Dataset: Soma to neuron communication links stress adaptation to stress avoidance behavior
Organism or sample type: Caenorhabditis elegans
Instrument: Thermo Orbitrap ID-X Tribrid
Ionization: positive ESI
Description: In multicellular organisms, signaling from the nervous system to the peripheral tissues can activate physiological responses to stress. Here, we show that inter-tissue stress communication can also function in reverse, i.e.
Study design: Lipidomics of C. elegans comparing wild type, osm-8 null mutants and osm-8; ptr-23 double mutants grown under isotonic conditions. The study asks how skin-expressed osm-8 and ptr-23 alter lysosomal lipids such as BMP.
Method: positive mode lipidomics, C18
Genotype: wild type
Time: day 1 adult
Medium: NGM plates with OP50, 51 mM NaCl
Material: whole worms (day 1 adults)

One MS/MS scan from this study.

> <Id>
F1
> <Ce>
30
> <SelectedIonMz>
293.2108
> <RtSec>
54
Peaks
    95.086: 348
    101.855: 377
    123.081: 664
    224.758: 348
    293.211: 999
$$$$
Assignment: Tentative composition C18H29O3+.
Annotated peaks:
  293.211 C18H29O3+ (precursor)
  123.081 C8H11O+
  95.086 C7H11+
Candidates, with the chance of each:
  spongosoritin A, CCC=CC(CC)CC1(C)C=C(CC)C(=CC(=O)OC)O1 as [M+H]+ (0.15)
  CC=CCC(C)C(O)C(C)C(O)CC1OC(=O)C=CC1CC as [M+H-H2O]+ (0.03)
  other (0.82)
